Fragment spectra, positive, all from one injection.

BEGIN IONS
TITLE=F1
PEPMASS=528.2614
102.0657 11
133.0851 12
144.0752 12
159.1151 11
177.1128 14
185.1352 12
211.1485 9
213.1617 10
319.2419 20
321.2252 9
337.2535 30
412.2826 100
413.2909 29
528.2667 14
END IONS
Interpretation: Tentative composition C26H42NO8S+. Likely class: Steroids and steroid derivatives. Observed at 3.9 min.
Peak assignments: m/z 412.2826 C23H42NO3S+ (C3O5 lost); m/z 321.2252 C16H33O6+; m/z 213.1617 C16H21+; m/z 211.1485 C13H23S+; m/z 185.1352 C11H21S+; m/z 177.1128 C11H15NO+•; m/z 159.1151 C12H15+; m/z 133.0851 C6H13O3+

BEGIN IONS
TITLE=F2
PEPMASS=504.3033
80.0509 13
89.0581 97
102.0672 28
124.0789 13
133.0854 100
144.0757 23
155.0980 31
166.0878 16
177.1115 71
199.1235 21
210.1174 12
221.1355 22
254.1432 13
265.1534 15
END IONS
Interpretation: Tentative composition C21H46NO12+. This scan alone may not settle the call. Observed at 3.9 min.
Peak assignments: m/z 221.1355 C10H21O5+; m/z 177.1115 C8H17O4+; m/z 133.0854 C6H13O3+; m/z 89.0581 C4H9O2+

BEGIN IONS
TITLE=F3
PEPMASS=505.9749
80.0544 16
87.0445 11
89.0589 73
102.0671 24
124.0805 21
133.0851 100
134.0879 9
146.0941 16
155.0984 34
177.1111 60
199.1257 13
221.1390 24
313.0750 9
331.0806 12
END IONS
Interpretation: Small ions: 89.0589 C4H9O2+, 87.0445 C4H7O2+. Observed at 3.9 min.

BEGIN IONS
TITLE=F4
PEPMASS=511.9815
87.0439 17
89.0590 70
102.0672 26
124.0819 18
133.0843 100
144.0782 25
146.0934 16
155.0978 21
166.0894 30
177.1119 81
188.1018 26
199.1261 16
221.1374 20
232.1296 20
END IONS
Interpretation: Small ions: 89.0590 C4H9O2+, 87.0439 C4H7O2+. Observed at 3.9 min.

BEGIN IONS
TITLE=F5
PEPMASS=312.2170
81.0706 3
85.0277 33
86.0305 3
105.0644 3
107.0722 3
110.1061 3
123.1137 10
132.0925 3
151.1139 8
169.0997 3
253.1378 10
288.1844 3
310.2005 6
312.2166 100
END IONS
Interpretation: Tentative composition C17H30NO4+. Observed at 3.9 min.

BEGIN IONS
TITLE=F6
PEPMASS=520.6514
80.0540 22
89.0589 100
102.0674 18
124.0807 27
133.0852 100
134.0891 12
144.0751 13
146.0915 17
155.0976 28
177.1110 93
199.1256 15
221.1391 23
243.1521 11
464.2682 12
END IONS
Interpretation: Small ions: 144.0751 C5H10N3O2+, 89.0589 C4H9O2+. Observed at 4.0 min.

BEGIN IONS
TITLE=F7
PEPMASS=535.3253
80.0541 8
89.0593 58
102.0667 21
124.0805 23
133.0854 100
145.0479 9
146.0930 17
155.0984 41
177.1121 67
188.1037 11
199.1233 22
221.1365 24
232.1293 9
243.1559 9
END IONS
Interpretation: Small ions: 89.0593 C4H9O2+. Observed at 4.0 min.

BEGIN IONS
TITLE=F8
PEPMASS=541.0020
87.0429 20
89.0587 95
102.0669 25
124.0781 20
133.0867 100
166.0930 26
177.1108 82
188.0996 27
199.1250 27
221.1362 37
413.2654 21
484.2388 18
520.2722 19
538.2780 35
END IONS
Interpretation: Small ions: 89.0587 C4H9O2+, 87.0429 C4H7O2+. Observed at 4.0 min.

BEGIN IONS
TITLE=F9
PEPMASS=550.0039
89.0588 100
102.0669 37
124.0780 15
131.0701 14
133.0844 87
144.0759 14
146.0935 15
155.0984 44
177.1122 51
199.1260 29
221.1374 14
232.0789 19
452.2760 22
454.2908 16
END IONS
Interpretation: Small ions: 89.0588 C4H9O2+. Observed at 4.0 min.

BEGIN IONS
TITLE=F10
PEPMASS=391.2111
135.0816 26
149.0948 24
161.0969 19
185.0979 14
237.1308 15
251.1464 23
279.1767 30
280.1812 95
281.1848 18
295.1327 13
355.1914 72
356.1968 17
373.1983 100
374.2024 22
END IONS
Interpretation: Ion C22H31O6+, likely [M+H]+ of C22H30O6; structure open. Likely class: Steroids and steroid derivatives. Observed at 4.0 min.
Peak assignments: m/z 373.1983 C22H29O5+ (H2O lost); m/z 295.1327 C19H19O3+ (C3H12O3 lost); m/z 280.1812 C20H24O+•; m/z 251.1464 C11H23O6+ (C11H8 lost); m/z 237.1308 C10H21O6+ (C12H10 lost); m/z 149.0948 C10H13O+
Chance of each structure for C22H30O6 [M+H]+: CC1CC2C(C(O)CC3(C)C2CCC3(O)C(=O)C(O)O)C2(C)C=CC(=O)C=C12, p=0.19; CC1(O)CC2C(C(O)CC3(C)C2CCC3(O)C(=O)CO)C2(C)C=CC(=O)C=C12, p=0.09; CC1CC2C(C(O)CC3(C)C2CC(O)C3(O)C(=O)CO)C2(C)C=CC(=O)C=C12, p=0.06; something else, p=0.66

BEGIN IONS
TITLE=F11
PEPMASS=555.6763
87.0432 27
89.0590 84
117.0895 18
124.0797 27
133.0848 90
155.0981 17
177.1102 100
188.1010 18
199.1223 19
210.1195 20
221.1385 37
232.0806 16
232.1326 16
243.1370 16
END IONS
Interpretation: Small ions: 89.0590 C4H9O2+, 87.0432 C4H7O2+. Observed at 4.0 min.

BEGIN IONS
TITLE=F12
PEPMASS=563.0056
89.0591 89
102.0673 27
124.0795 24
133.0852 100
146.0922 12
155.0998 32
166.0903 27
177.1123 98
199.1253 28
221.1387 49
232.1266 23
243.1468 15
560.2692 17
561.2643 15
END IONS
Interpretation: Small ions: 89.0591 C4H9O2+. Observed at 4.0 min.

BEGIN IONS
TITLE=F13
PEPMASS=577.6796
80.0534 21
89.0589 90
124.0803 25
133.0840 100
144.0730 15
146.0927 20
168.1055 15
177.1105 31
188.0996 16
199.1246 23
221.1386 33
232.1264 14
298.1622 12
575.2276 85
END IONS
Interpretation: Small ions: 89.0589 C4H9O2+. Observed at 4.0 min.

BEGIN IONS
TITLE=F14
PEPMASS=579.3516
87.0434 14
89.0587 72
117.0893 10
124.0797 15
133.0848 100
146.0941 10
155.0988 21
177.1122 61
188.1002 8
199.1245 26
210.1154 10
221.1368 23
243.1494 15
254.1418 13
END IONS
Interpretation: Tentative composition C32H51O9+. This scan alone may not settle the call. Observed at 4.0 min.
Peak assignments: m/z 117.0893 C6H13O2+; m/z 87.0434 C4H7O2+

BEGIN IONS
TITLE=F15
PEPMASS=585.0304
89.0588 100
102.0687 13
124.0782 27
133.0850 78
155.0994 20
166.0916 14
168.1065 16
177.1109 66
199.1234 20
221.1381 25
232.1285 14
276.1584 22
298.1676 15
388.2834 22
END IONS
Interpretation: Small ions: 89.0588 C4H9O2+. Observed at 4.0 min.

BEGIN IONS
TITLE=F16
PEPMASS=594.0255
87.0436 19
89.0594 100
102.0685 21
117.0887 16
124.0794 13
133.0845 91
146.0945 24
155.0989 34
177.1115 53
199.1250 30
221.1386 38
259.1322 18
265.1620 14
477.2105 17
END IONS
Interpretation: Small ions: 89.0594 C4H9O2+, 87.0436 C4H7O2+. Observed at 4.0 min.

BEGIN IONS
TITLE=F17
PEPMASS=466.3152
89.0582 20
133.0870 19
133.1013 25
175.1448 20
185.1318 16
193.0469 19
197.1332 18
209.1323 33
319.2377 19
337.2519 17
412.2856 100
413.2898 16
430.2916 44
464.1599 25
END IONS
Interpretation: Composition C26H44NO6+; not identified further. Observed at 4.0 min.

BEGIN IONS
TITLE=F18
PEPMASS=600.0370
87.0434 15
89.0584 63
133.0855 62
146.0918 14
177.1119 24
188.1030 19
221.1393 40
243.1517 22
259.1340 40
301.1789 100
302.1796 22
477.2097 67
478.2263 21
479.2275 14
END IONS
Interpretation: Small ions: 89.0584 C4H9O2+, 87.0434 C4H7O2+. Observed at 4.1 min.

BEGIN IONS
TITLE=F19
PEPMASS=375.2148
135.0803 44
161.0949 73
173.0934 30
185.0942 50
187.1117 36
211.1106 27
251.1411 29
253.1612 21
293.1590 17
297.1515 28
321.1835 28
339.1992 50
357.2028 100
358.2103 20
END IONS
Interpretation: Likely methylprednisolone, CC1CC2C(C(O)CC3(C)C2CCC3(O)C(=O)CO)C2(C)C=CC(=O)C=C12 or a close isomer (C22H30O5, [M+H]+). Likely class: Steroids and steroid derivatives. Observed at 4.1 min.
Peak assignments: m/z 358.2103 C22H30O4+•; m/z 357.2028 C22H29O4+ (H2O lost); m/z 321.1835 C22H25O2+ (3 H2O lost); m/z 211.1106 C15H15O+ (C7H16O4 lost); m/z 187.1117 C13H15O+ (C9H16O4 lost); m/z 185.0942 C13H13O+ (C9H18O4 lost); m/z 161.0949 C11H13O+; m/z 135.0803 C9H11O+
Chance of each structure for C22H30O5 [M+H]+: methylprednisolone, CC1CC2C(C(O)CC3(C)C2CCC3(O)C(=O)CO)C2(C)C=CC(=O)C=C12, p=0.41; CC1=CC(=O)C=C2CCC3C(C(O)CC4(C)C3CCC4(O)C(=O)CO)C12C, p=0.22; COC(=O)C1(O)CCC2C3CC(C)C4=CC(=O)C=CC4(C)C3C(O)CC21C, p=0.03; something else, p=0.34

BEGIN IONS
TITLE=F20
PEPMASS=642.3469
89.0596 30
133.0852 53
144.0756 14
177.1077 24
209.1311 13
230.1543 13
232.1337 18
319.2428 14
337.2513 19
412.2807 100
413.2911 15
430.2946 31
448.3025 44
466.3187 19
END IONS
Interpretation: Ion C32H52NO12+, likely [M+H]+ of C32H51NO12; structure open. Likely class: Steroids and steroid derivatives. Observed at 4.1 min.
Peak assignments: m/z 448.3025 C26H42NO5+ (C6H10O7 lost); m/z 430.2946 C26H40NO4+; m/z 413.2911 C26H39NO3+•; m/z 412.2807 C26H38NO3+; m/z 337.2513 C24H33O+; m/z 209.1311 C16H17+; m/z 133.0852 C6H13O3+; m/z 89.0596 C4H9O2+
Chance of each structure for C32H51NO12 [M+H]+: CC(CCC(=O)NCC(=O)O)C1CCC2C3C(O)CC4CC(OC5OC(C(=O)O)C(O)C(O)C5O)CCC4(C)C3CC(O)C12C, p=0.39; CC(CCC(=O)NCC(=O)O)C1CCC2C3CCC4CC(OC5OC(C(=O)O)C(O)C(O)C5O)CC(O)C4(C)C3CC(O)C12C, p=0.10; something else, p=0.51

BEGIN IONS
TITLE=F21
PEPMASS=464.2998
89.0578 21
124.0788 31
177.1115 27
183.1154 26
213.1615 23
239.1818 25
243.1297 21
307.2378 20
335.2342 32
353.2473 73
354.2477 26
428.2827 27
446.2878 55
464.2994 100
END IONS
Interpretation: Tentative composition C26H42NO6+. Observed at 4.1 min.

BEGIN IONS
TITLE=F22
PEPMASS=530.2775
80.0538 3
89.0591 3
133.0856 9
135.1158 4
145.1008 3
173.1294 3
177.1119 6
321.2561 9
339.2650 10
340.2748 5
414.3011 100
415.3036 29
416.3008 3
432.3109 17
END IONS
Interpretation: Likely glycodeoxycholic acid 3-sulfate, CC(CCC(=O)NCC(=O)O)C1CCC2C3CCC4CC(OS(=O)(=O)O)CCC4(C)C3CC(O)C12C or a close isomer (C26H43NO8S, [M+H]+). Likely class: Steroids and steroid derivatives. Observed at 4.2 min.
Peak assignments: m/z 432.3109 C26H42NO4+ (H2O4S lost); m/z 414.3011 C23H44NO3S+ (C3O5 lost); m/z 339.2650 C24H35O+ (C2H9NO7S lost); m/z 177.1119 C8H17O4+; m/z 133.0856 C6H13O3+
Chance of each structure for C26H43NO8S [M+H]+: glycodeoxycholic acid 3-sulfate, CC(CCC(=O)NCC(=O)O)C1CCC2C3CCC4CC(OS(=O)(=O)O)CCC4(C)C3CC(O)C12C, p=0.36; CC(CCC(=O)NCC(=O)O)C1CCC2C3C(O)CC4CC(OS(=O)(=O)O)CCC4(C)C3CCC12C, p=0.08; glycochenodeoxycholic acid 7-sulfate, CC(CCC(=O)NCC(=O)O)C1CCC2C3C(OS(=O)(=O)O)CC4CC(O)CCC4(C)C3CCC12C, p=0.05; something else, p=0.51

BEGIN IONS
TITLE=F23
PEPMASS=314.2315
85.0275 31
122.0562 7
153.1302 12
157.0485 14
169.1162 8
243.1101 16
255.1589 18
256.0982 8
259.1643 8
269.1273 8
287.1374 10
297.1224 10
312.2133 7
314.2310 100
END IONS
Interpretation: Tentative composition C17H32NO4+. Observed at 4.2 min.

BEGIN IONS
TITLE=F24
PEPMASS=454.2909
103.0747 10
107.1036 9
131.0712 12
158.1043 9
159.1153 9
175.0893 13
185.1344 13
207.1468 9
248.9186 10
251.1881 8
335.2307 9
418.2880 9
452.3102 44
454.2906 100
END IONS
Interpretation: Tentative composition C26H41NNaO4+. This ion alone may not settle the call. Observed at 4.2 min.

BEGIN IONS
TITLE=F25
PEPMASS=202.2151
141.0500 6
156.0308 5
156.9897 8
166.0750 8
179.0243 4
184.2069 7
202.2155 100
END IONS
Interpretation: Tentative composition C12H28NO+. This scan alone may not settle the call. Observed at 4.3 min.

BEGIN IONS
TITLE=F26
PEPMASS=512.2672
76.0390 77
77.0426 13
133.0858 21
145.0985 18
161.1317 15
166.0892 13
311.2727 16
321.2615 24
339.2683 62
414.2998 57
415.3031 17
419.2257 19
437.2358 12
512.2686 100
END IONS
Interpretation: Small ions: 161.1317 C12H17+, 76.0390 C2H6NO2+. Formula candidates: C26H42NO7S+ 0.43. Observed at 4.3 min.

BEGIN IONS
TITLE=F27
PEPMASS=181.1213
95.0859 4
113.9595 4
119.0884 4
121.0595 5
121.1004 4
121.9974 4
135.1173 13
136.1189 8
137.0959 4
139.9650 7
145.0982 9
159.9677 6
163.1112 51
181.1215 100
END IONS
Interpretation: Ion C11H17O2+, likely [M+H]+ of C11H16O2; structure open. Observed at 4.3 min.
Peak assignments: m/z 181.1215 C11H17O2+ (precursor); m/z 163.1112 C11H15O+ (H2O lost); m/z 137.0959 C9H13O+ (C2H4O lost); m/z 121.1004 C9H13+ (C2H4O2 lost); m/z 95.0859 C7H11+ (C4H6O2 lost)
Chance of each structure for C11H16O2 [M+H]+: Dihydroactinidiolide, CC1(C)CCCC2(C)OC(=O)C=C12, p=0.24; 6-methyl-3-methylidene-1-oxaspiro[4.5]decan-2-one, C=C1CC2(CCCCC2C)OC1=O, p=0.03; 4,4,7a-trimethyl-6,7-dihydro-2H-1-benzofuran-5-one, CC12CCC(=O)C(C)(C)C1=CCO2, p=0.03; something else, p=0.70

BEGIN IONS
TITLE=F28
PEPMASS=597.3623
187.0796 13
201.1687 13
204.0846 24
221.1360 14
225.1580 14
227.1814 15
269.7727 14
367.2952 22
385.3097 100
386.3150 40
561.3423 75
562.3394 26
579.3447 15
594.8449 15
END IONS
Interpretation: Tentative composition C32H53O10+. Observed at 4.3 min.
Peak assignments: m/z 579.3447 C32H51O9+ (H2O lost); m/z 561.3423 C32H49O8+ (2 H2O lost); m/z 385.3097 C26H41O2+; m/z 367.2952 C26H39O+; m/z 221.1360 C10H21O5+

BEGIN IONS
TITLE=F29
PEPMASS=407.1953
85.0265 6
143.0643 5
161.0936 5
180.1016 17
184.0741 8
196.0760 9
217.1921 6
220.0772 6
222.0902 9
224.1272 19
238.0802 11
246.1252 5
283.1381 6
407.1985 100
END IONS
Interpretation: Unknown. Observed at 4.3 min.

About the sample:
Sample origin: Homo sapiens
Mass spectrometer: maXis
Study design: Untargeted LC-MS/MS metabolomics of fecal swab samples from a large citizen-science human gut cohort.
Material: feces
Extract: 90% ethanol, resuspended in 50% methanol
Dataset: AmericanGut3K dataset
